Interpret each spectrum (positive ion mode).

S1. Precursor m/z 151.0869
peak 110.0967 / 100,
peak 68.0499 / 60 = C4H6N+ (C4H5NO lost),
peak 85.0763 / 52 = C4H9N2+ (C4H2O lost),
peak 111.0921 / 49,
peak 136.0765 / 44,
peak 111.0807 / 36 = C7H11O+ (CN2 lost),
peak 94.0653 / 34 = C6H8N+ (C2H3NO lost),
peak 111.0554 / 27 = C5H7N2O+ (C3H4 lost),
peak 70.0654 / 26 = C4H8N+ (C4H3NO lost),
peak 126.0916 / 22,
peak 93.0700 / 22 = C7H9+ (CH2N2O lost),
peak 94.0288 / 20 = C5H4NO+ (C3H7N lost),
peak 124.0758 / 19 = C7H10NO+ (HCN lost),
peak 69.0339 / 19 = C4H5O+ (C4H6N2 lost),
peak 125.1076 / 18,
peak 122.0602 / 16 = C7H8NO+ (CH3N lost),
peak 130.0174 / 16,
peak 84.0809 / 15 = C5H10N+ (C3HNO lost)
Call: Best ion formula, uncertain: C8H11N2O+. Eluted at 1.3 min.

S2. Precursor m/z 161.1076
peak 161.1076 / 100 = precursor,
peak 105.0702 / 29 = C8H9+ (C2H4N2 lost),
peak 101.9500 / 7,
peak 84.9595 / 3,
peak 119.9610 / 3,
peak 115.0949 / 2,
peak 144.0809 / 2 = C10H10N+ (NH3 lost),
peak 125.0600 / 2,
peak 143.9979 / 2,
peak 55.0549 / 2 = C4H7+ (C6H6N2 lost),
peak 143.0606 / 2
Call: Composition C10H13N2+; not identified further. A better scan would help confirm this. Eluted at 1.3 min.
Structure candidates, most likely first: glycinexylidide, Cc1cccc(C)c1NC(=O)CN as [M+H-H2O]+ (0.22); N-methyl-N'-(2-phenylethyl)methanediimine, CN=C=NCCc1ccccc1 as [M+H]+ (0.04); not listed (0.74)

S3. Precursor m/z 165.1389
peak 165.1390 / 100 = precursor,
peak 148.1125 / 6 = C10H14N+ (NH3 lost),
peak 138.0919 / 6,
peak 148.0758 / 5,
peak 120.0809 / 5 = C8H10N+ (C2H7N lost),
peak 105.0338 / 4,
peak 134.0968 / 4 = C9H12N+ (CH5N lost),
peak 137.0711 / 3,
peak 122.0967 / 3 = C8H12N+ (C2H5N lost),
peak 108.0810 / 3 = C7H10N+ (C3H7N lost),
peak 147.0554 / 3,
peak 72.0811 / 3 = C4H10N+ (C6H7N lost),
peak 123.0919 / 3,
peak 137.1077 / 3 = C8H13N2+ (C2H4 lost),
peak 94.0651 / 2 = C6H8N+ (C4H9N lost),
peak 123.0797 / 2,
peak 96.0446 / 1,
peak 70.0655 / 1 = C4H8N+ (C6H9N lost)
Call: Best ion formula, uncertain: C10H17N2+. Eluted at 1.3 min.

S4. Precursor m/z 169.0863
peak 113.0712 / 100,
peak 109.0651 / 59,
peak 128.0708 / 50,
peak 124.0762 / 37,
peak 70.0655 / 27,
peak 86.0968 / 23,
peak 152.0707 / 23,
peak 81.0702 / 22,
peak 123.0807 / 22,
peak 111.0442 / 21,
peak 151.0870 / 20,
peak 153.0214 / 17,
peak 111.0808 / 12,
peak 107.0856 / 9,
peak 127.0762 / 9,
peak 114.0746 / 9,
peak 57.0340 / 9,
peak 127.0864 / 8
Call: Neutral losses: C2H4O2 to 109.0651. Fragments with one fitting formula: 128.0708 C6H10NO2+, 127.0762 C7H11O2+, 124.0762 C7H10NO+, 113.0712 C5H9N2O+, 111.0808 C7H11O+, 111.0442 C6H7O2+, 109.0651 C7H9O+, 107.0856 C8H11+, 81.0702 C6H9+, 57.0340 C3H5O+. No confident formula. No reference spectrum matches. Eluted at 1.3 min.

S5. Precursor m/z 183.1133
peak 70.0655 / 100 = C4H8N+ (C5H7NO2 lost),
peak 113.9639 / 89,
peak 127.0868 / 56 = C6H11N2O+ (C3H4O lost),
peak 183.1134 / 39 = precursor,
peak 166.0868 / 36 = C9H12NO2+ (NH3 lost),
peak 123.0806 / 35,
peak 101.9501 / 29,
peak 138.0553 / 28 = C7H8NO2+ (C2H7N lost),
peak 141.9591 / 27,
peak 138.0920 / 27 = C8H12NO+ (CH3NO lost),
peak 114.0552 / 19 = C5H8NO2+ (C4H7N lost),
peak 141.1026 / 17 = C7H13N2O+ (C2H2O lost),
peak 124.0761 / 17 = C7H10NO+ (C2H5NO lost),
peak 165.1022 / 15 = C9H13N2O+ (H2O lost),
peak 72.0812 / 15 = C4H10N+ (C5H5NO2 lost),
peak 159.9692 / 12,
peak 86.0602 / 12 = C4H8NO+ (C5H7NO lost),
peak 151.0865 / 11 = C8H11N2O+ (CH4O lost)
Call: Composition C9H15N2O2+; not identified further. A better scan would help confirm this. Eluted at 1.4 min.

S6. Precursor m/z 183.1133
peak 72.0811 / 100 = C4H10N+ (C5H5NO2 lost),
peak 115.0870 / 54 = C5H11N2O+ (C4H4O lost),
peak 129.1026 / 39 = C6H13N2O+ (C3H2O lost),
peak 70.0656 / 34 = C4H8N+ (C5H7NO2 lost),
peak 140.0709 / 31 = C7H10NO2+ (C2H5N lost),
peak 84.9600 / 23,
peak 140.1075 / 22 = C8H14NO+ (HNCO lost),
peak 112.0760 / 20 = C6H10NO+ (C3H5NO lost),
peak 109.0652 / 18 = C7H9O+ (C2H6N2O lost),
peak 168.1021 / 18,
peak 167.0822 / 14 = C8H11N2O2+ (CH4 lost),
peak 154.0866 / 13 = C8H12NO2+ (CH3N lost),
peak 167.1183 / 13,
peak 114.0551 / 13 = C5H8NO2+ (C4H7N lost),
peak 126.0919 / 10 = C7H12NO+ (C2H3NO lost),
peak 98.0602 / 10 = C5H8NO+ (C4H7NO lost),
peak 123.0807 / 9,
peak 84.0811 / 8 = C5H10N+ (C4H5NO2 lost)
Call: Best ion formula, uncertain: C9H15N2O2+. A better scan would help confirm this. Eluted at 1.4 min.

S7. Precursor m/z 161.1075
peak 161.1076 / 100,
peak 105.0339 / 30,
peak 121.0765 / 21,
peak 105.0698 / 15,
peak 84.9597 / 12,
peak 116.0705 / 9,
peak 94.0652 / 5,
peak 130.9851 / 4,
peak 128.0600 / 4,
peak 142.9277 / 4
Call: Best ion formula, uncertain: C10H13N2+. Eluted at 1.4 min.

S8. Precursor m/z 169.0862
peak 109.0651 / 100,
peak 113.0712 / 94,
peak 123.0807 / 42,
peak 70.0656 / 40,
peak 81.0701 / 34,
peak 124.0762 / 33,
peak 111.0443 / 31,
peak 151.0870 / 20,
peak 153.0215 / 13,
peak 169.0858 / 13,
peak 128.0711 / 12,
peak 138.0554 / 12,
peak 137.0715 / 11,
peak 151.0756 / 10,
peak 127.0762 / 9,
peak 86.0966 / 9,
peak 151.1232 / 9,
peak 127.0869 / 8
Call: Neutral losses: H2O to 151.0756, C2H4O2 to 109.0651. Fragments with one fitting formula: 138.0554 C7H8NO2+, 137.0715 C7H9N2O+, 128.0711 C6H10NO2+, 127.0869 C6H11N2O+, 127.0762 C7H11O2+, 124.0762 C7H10NO+, 113.0712 C5H9N2O+, 111.0443 C6H7O2+, 109.0651 C7H9O+, 81.0701 C6H9+. No confident formula. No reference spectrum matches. Eluted at 1.4 min.

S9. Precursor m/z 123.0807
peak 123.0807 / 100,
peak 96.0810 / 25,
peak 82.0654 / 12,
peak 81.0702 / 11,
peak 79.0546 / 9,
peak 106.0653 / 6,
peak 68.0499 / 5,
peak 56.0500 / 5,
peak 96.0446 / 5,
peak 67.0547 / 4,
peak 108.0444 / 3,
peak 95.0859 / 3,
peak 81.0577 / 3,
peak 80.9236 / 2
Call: Likely formula C8H10O ([M+H]+, ion C8H11O+). Eluted at 1.4 min.

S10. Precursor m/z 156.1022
peak 156.1022 / 100 = precursor,
peak 113.1076 / 95,
peak 138.0919 / 70 = C8H12NO+ (H2O lost),
peak 96.0809 / 27 = C6H10N+ (C2H4O2 lost),
peak 82.0290 / 20 = C4H4NO+ (C4H10O lost),
peak 72.0812 / 15 = C4H10N+ (C4H4O2 lost),
peak 95.0858 / 14 = C7H11+ (CH3NO2 lost),
peak 114.0920 / 13 = C6H12NO+ (C2H2O lost),
peak 110.0966 / 11 = C7H12N+ (CH2O2 lost),
peak 114.1110 / 9,
peak 70.0655 / 8 = C4H8N+ (C4H6O2 lost),
peak 125.0711 / 8,
peak 97.0651 / 8 = C6H9O+ (C2H5NO lost),
peak 86.0602 / 8 = C4H8NO+ (C4H6O lost),
peak 128.0903 / 7,
peak 124.0759 / 7 = C7H10NO+ (CH4O lost),
peak 99.0442 / 7 = C5H7O2+ (C3H7N lost),
peak 84.0809 / 6 = C5H10N+ (C3H4O2 lost)
Call: Likely formula C8H13NO2 ([M+H]+, ion C8H14NO2+). Eluted at 1.4 min.

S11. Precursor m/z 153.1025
peak 113.1076 / 100,
peak 127.0870 / 41 = C6H11N2O+ (C2H2 lost),
peak 84.0810 / 28 = C5H10N+ (C3H3NO lost),
peak 96.0810 / 23 = C6H10N+ (C2H3NO lost),
peak 138.0918 / 17,
peak 128.0909 / 10,
peak 70.0657 / 8 = C4H8N+ (C4H5NO lost),
peak 85.0762 / 7 = C4H9N2+ (C4H4O lost),
peak 82.0290 / 6 = C4H4NO+ (C4H9N lost),
peak 95.0858 / 6 = C7H11+ (CH2N2O lost),
peak 110.0968 / 5 = C7H12N+ (HNCO lost),
peak 85.0843 / 4,
peak 114.0916 / 4,
peak 72.0813 / 4,
peak 109.1013 / 3,
peak 110.0605 / 3,
peak 97.0654 / 3,
peak 114.1110 / 3
Call: Best ion formula, uncertain: C8H13N2O+. Eluted at 1.4 min.

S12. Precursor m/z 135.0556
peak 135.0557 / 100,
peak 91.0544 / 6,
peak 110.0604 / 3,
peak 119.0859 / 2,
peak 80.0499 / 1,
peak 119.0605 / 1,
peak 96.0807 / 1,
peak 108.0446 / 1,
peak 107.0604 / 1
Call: Composition C7H7N2O+; not identified further. Eluted at 1.4 min.

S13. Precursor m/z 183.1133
peak 114.0917 / 100 = C6H12NO+ (C3H3NO lost),
peak 167.0818 / 40 = C8H11N2O2+ (CH4 lost),
peak 168.1024 / 34,
peak 126.0916 / 30 = C7H12NO+ (C2H3NO lost),
peak 70.0655 / 28 = C4H8N+ (C5H7NO2 lost),
peak 84.0811 / 25 = C5H10N+ (C4H5NO2 lost),
peak 139.0869 / 24 = C7H11N2O+ (C2H4O lost),
peak 84.9598 / 22,
peak 115.0867 / 19 = C5H11N2O+ (C4H4O lost),
peak 109.0652 / 18 = C7H9O+ (C2H6N2O lost),
peak 140.1072 / 18 = C8H14NO+ (HNCO lost),
peak 98.0602 / 14 = C5H8NO+ (C4H7NO lost),
peak 166.1061 / 13,
peak 140.0712 / 12 = C7H10NO2+ (C2H5N lost),
peak 72.0811 / 12 = C4H10N+ (C5H5NO2 lost),
peak 154.0866 / 12 = C8H12NO2+ (CH3N lost),
peak 153.0664 / 12 = C7H9N2O2+ (C2H6 lost),
peak 123.0807 / 9
Call: Best ion formula, uncertain: C9H15N2O2+. Eluted at 1.4 min.

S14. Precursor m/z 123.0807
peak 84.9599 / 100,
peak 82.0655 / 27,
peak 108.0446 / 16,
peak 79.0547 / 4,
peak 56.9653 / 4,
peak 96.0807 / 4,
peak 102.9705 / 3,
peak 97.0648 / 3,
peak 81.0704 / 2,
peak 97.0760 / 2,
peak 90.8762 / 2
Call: Best ion formula, uncertain: C8H11O+. A better scan would help confirm this. Much of the strong signal is not assigned to this ion. Eluted at 1.4 min.

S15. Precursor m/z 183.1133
peak 165.1025 / 100 = C9H13N2O+ (H2O lost),
peak 138.0554 / 92 = C7H8NO2+ (C2H7N lost),
peak 113.9640 / 63,
peak 141.1028 / 41 = C7H13N2O+ (C2H2O lost),
peak 183.1136 / 40 = precursor,
peak 70.0655 / 34 = C4H8N+ (C5H7NO2 lost),
peak 84.0811 / 33 = C5H10N+ (C4H5NO2 lost),
peak 112.0758 / 32 = C6H10NO+ (C3H5NO lost),
peak 129.1028 / 31 = C6H13N2O+ (C3H2O lost),
peak 101.9503 / 26,
peak 123.0807 / 22,
peak 124.0762 / 21 = C7H10NO+ (C2H5NO lost),
peak 141.9590 / 15,
peak 166.0868 / 14 = C9H12NO2+ (NH3 lost),
peak 138.0914 / 12 = C8H12NO+ (CH3NO lost),
peak 139.0873 / 11 = C7H11N2O+ (C2H4O lost),
peak 151.0869 / 11 = C8H11N2O+ (CH4O lost),
peak 55.0185 / 10 = C3H3O+ (C6H12N2O lost)
Call: Likely formula C9H14N2O2 ([M+H]+, ion C9H15N2O2+). A better scan would help confirm this. Eluted at 1.4 min.

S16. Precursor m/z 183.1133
peak 114.0918 / 100 = C6H12NO+ (C3H3NO lost),
peak 168.1022 / 57,
peak 126.0918 / 56 = C7H12NO+ (C2H3NO lost),
peak 167.0820 / 54 = C8H11N2O2+ (CH4 lost),
peak 84.9601 / 36,
peak 70.0655 / 33 = C4H8N+ (C5H7NO2 lost),
peak 84.0810 / 28 = C5H10N+ (C4H5NO2 lost),
peak 139.0868 / 27 = C7H11N2O+ (C2H4O lost),
peak 140.1071 / 22 = C8H14NO+ (HNCO lost),
peak 109.0652 / 22 = C7H9O+ (C2H6N2O lost),
peak 115.0868 / 20 = C5H11N2O+ (C4H4O lost),
peak 123.0808 / 17,
peak 153.0664 / 15 = C7H9N2O2+ (C2H6 lost),
peak 154.0869 / 15 = C8H12NO2+ (CH3N lost),
peak 98.0604 / 14 = C5H8NO+ (C4H7NO lost),
peak 143.1182 / 12,
peak 72.0811 / 11 = C4H10N+ (C5H5NO2 lost),
peak 166.1060 / 11
Call: Best ion formula, uncertain: C9H15N2O2+. Eluted at 1.4 min.

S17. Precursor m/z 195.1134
peak 70.0655 / 100 = C4H8N+ (C6H7NO2 lost),
peak 108.0446 / 90 = C6H6NO+ (C4H9NO lost),
peak 180.1015 / 83,
peak 179.1177 / 58,
peak 152.0708 / 55 = C8H10NO2+ (C2H5N lost),
peak 151.0859 / 44,
peak 138.0919 / 41 = C8H12NO+ (C2H3NO lost),
peak 179.0817 / 41 = C9H11N2O2+ (CH4 lost),
peak 113.0710 / 33 = C5H9N2O+ (C5H6O lost),
peak 124.0763 / 32 = C7H10NO+ (C3H5NO lost),
peak 136.0761 / 29 = C8H10NO+ (C2H5NO lost),
peak 127.0869 / 27 = C6H11N2O+ (C4H4O lost),
peak 155.1182 / 25,
peak 166.0865 / 25 = C9H12NO2+ (CH3N lost),
peak 137.0715 / 25 = C7H9N2O+ (C3H6O lost),
peak 84.0810 / 25 = C5H10N+ (C5H5NO2 lost),
peak 86.0967 / 23 = C5H12N+ (C5H3NO2 lost),
peak 165.1026 / 21 = C9H13N2O+ (CH2O lost)
Call: Composition C10H15N2O2+; not identified further. A better scan would help confirm this. Eluted at 1.5 min.
Structure candidates for C10H14N2O2 [M+H]+, most likely first: O=C1C2CCCN2C(=O)C2CCCN12 (0.11); Laccarin, CC(O)=C1C(O)=NC2C1=NCCC2C (0.04); not listed (0.85)

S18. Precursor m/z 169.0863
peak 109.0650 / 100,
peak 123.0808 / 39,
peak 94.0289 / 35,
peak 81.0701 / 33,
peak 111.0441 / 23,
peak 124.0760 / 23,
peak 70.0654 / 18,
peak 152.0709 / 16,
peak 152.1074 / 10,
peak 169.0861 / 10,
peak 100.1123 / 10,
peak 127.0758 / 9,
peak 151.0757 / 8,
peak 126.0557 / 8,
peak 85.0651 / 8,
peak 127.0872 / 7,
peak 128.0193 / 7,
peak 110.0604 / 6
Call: Neutral losses: C2H4O2 to 109.0650. Fragments with one fitting formula: 127.0872 C6H11N2O+, 127.0758 C7H11O2+, 126.0557 C6H8NO2+, 124.0760 C7H10NO+, 111.0441 C6H7O2+, 110.0604 C6H8NO+, 109.0650 C7H9O+, 94.0289 C5H4NO+, 85.0651 C5H9O+, 81.0701 C6H9+. No confident formula. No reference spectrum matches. Eluted at 1.5 min.

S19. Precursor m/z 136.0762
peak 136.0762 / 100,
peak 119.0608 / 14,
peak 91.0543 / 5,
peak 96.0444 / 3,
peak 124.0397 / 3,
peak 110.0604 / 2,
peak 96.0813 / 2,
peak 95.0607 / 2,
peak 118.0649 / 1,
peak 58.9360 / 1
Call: Composition C8H10NO+; not identified further. Eluted at 1.5 min.

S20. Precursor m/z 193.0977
peak 193.0977 / 100 = precursor,
peak 165.1026 / 57 = C9H13N2O+ (CO lost),
peak 70.0655 / 46 = C4H8N+ (C6H5NO2 lost),
peak 123.0921 / 37,
peak 176.1074 / 35,
peak 98.0603 / 14 = C5H8NO+ (C5H5NO lost),
peak 68.0497 / 11 = C4H6N+ (C6H7NO2 lost),
peak 148.0756 / 7 = C9H10NO+ (CH3NO lost),
peak 164.1073 / 6,
peak 151.0865 / 5 = C8H11N2O+ (C2H2O lost),
peak 87.0441 / 5 = C4H7O2+ (C6H6N2 lost),
peak 175.1243 / 5,
peak 124.0954 / 5,
peak 175.0876 / 5 = C10H11N2O+ (H2O lost),
peak 135.0442 / 4 = C8H7O2+ (C2H6N2 lost),
peak 137.1073 / 4 = C8H13N2+ (C2O2 lost),
peak 105.0699 / 4 = C8H9+ (C2H4N2O2 lost),
peak 166.1057 / 4
Call: Best ion formula, uncertain: C10H13N2O2+. A better scan would help confirm this. Eluted at 1.5 min.

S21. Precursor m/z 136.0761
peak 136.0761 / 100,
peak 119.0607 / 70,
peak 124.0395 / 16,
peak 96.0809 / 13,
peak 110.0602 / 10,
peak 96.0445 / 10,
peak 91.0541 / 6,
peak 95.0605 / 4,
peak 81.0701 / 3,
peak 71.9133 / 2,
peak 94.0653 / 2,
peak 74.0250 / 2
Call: Composition C8H10NO+; not identified further. Eluted at 1.5 min.

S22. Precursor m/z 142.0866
peak 110.0603 / 100 = C6H8NO+ (CH4O lost),
peak 125.0602 / 33 = C7H9O2+ (NH3 lost),
peak 113.9639 / 26,
peak 142.0867 / 24 = precursor,
peak 56.9427 / 7,
peak 72.9373 / 6,
peak 82.0653 / 6 = C5H8N+ (C2H4O2 lost),
peak 101.9500 / 6,
peak 97.0653 / 4,
peak 123.0807 / 4,
peak 90.9479 / 4,
peak 131.9752 / 3,
peak 95.0855 / 3,
peak 99.0804 / 3,
peak 124.0764 / 3,
peak 114.0916 / 3
Call: Likely formula C7H11NO2 ([M+H]+, ion C7H12NO2+). Eluted at 1.5 min.

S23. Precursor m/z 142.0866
peak 84.9599 / 100,
peak 112.0759 / 40 = C6H10NO+ (CH2O lost),
peak 84.0446 / 37 = C4H6NO+ (C3H6O lost),
peak 84.0810 / 13 = C5H10N+ (C2H2O2 lost),
peak 85.0649 / 10 = C5H9O+ (C2H3NO lost),
peak 71.0496 / 9 = C4H7O+ (C3H5NO lost),
peak 70.0656 / 8 = C4H8N+ (C3H4O2 lost),
peak 102.9705 / 7,
peak 111.0636 / 6,
peak 127.0760 / 3,
peak 113.0603 / 3,
peak 99.0442 / 2,
peak 125.9870 / 2,
peak 100.1126 / 2,
peak 121.9662 / 2
Call: Composition C7H12NO2+; not identified further. Eluted at 1.5 min.

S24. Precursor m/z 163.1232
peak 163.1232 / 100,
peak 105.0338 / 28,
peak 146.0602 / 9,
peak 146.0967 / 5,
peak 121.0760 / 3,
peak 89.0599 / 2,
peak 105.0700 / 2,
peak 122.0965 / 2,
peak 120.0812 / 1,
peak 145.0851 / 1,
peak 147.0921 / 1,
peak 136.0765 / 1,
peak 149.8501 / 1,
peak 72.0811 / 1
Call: Best ion formula, uncertain: C10H15N2+. May be an in-source fragment. Eluted at 1.5 min.

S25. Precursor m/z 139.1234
peak 139.1234 / 100 = precursor,
peak 96.0683 / 4,
peak 83.0606 / 3 = C4H7N2+ (C4H8 lost),
peak 95.0855 / 2 = C7H11+ (CH4N2 lost),
peak 94.0652 / 2 = C6H8N+ (C2H7N lost),
peak 97.0762 / 2 = C5H9N2+ (C3H6 lost),
peak 123.0806 / 1,
peak 99.0806 / 1,
peak 84.0810 / 1 = C5H10N+ (C3H5N lost),
peak 98.0601 / 1,
peak 70.0654 / 1 = C4H8N+ (C4H7N lost),
peak 81.0701 / 1 = C6H9+ (C2H6N2 lost),
peak 111.9690 / 1,
peak 98.0711 / 1,
peak 80.0500 / 1 = C5H6N+ (C3H9N lost),
peak 122.0603 / 1,
peak 96.0811 / 1 = C6H10N+ (C2H5N lost),
peak 98.0965 / 1 = C6H12N+ (C2H3N lost)
Call: Likely formula C8H14N2 ([M+H]+, ion C8H15N2+). Eluted at 1.5 min.
Structure candidates, most likely first: C4mim, CCCCn1cc[n+](C)c1 as [M]+ (0.12); 1-methyl-5-(2-methylpropyl)imidazole, CC(C)Cc1cncn1C as [M+H]+ (0.06); 5-butyl-2-methyl-1H-imidazole, CCCCc1cnc(C)[nH]1 as [M+H]+ (0.06); not listed (0.76)

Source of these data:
Source: Homo sapiens
Mass spectrometer: Q Exactive
Study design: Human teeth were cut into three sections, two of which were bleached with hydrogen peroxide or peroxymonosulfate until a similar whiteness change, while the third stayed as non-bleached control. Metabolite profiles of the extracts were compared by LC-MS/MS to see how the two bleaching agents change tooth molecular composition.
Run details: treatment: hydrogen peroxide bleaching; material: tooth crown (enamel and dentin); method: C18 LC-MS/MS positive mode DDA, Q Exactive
Study: phase 3 300 human teeth samples
Accession: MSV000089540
